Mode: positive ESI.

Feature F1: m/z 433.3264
145.099 | 8% [C11H13+]
147.117 | 14% [C11H15+]
151.074 | 78% [C9H11O2+]
152.079 | 9%
161.132 | 86% [C12H17+]
177.090 | 12% [C11H13O2+]
191.106 | 23% [C12H15O2+]
253.194 | 38%
255.212 | 7% [C19H27+]
271.206 | 41% [C19H27O+]
272.208 | 9%
273.222 | 10% [C19H29O+]
289.215 | 100% [C19H29O2+]
290.222 | 23%
Interpretation: Likely Chlorogenin, CC1CCC2(OC1)OC1CC3C4CC(O)C5CC(O)CCC5(C)C4CCC3(C)C1C2C or a close isomer (C27H44O4, [M+H]+). (p = 0.85). Observed at 410 s.
Candidates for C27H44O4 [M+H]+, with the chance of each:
  Gitogenin, CC1CCC2(OC1)OC1CC3C4CCC5CC(O)C(O)CC5(C)C4CCC3(C)C1C2C (30%)
  5beta-spirostan-1beta,3alpha-diol, CC1CCC2(OC1)OC1CC3C4CCC5CC(O)CC(O)C5(C)C4CCC3(C)C1C2C (9%)
  Digalogenin, CC1CCC2(OC1)OC1C(O)C3C4CCC5CC(O)CCC5(C)C4CCC3(C)C1C2C (8%)
  CC1CCC2(OC1)OC1CC3C4CCC5C(O)C(O)CCC5(C)C4CCC3(C)C1C2C (7%)
  Chlorogenin, CC1CCC2(OC1)OC1CC3C4CC(O)C5CC(O)CCC5(C)C4CCC3(C)C1C2C (6%)
  not listed (40%)

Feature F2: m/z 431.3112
139.075 | 53% [C8H11O2+]
143.087 | 22%
157.101 | 26% [C12H13+]
159.113 | 20%
161.133 | 27% [C12H17+]
173.094 | 24% [C12H13O+]
195.118 | 30% [C15H15+]
251.179 | 100%
255.213 | 31% [C19H27+]
269.187 | 98% [C19H25O+]
270.191 | 32%
271.206 | 48% [C19H27O+]
273.219 | 26% [C19H29O+]
287.200 | 86% [C19H27O2+]
Interpretation: Best ion formula, uncertain: C27H43O4+. A better scan would help confirm this. (p = 0.89). Observed at 392 s.

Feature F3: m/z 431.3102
133.100 | 32% [C10H13+]
147.116 | 27% [C11H15+]
151.075 | 33% [C9H11O2+]
171.116 | 27% [C13H15+]
173.131 | 34% [C13H17+]
187.148 | 43% [C14H19+]
255.211 | 58% [C19H27+]
273.222 | 68% [C19H29O+]
281.226 | 50% [C21H29+]
299.237 | 100% [C21H31O+]
395.293 | 60% [C27H39O2+ loss of 2 H2O]
413.305 | 53% [C27H41O3+ loss of H2O]
429.318 | 67%
431.317 | 27% [C27H43O4+ (precursor)]
Interpretation: Tentatively Hecogenin, CC1CCC2(OC1)OC1CC3C4CCC5CC(O)CCC5(C)C4CC(=O)C3(C)C1C2C or a related isomer (C27H42O4, [M+H]+). (p = 0.70). Observed at 403 s.
Candidates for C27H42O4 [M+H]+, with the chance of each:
  Hecogenin, CC1CCC2(OC1)OC1CC3C4CCC5CC(O)CCC5(C)C4CC(=O)C3(C)C1C2C (31%)
  CC1CCC2(OC1)OC1CC3C4CCC5CCCCC5(C)C4CC(=O)C3(C)C1C2CO (20%)
  CC1=C(CCC(C)CO)OC2CC3C4CCC5CC(O)CCC5(C)C4CC(=O)C3(C)C12 (8%)
  CC1CCC2(OC1)OC1C(O)C3C4CCC5CCCCC5(C)C4CC(=O)C3(C)C1C2C (5%)
  CC1CCC2(OC1)OC1CC3C4CCC5CC(O)CCC5(C)C4C(=O)CC3(C)C1C2C (4%)
  not listed (32%)

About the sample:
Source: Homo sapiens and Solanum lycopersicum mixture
MS platform: maXis
Extract: 70/30 methanol/water, SPE Oasis HLB
Material: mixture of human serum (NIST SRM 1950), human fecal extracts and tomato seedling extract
Serum percent: 0
Study: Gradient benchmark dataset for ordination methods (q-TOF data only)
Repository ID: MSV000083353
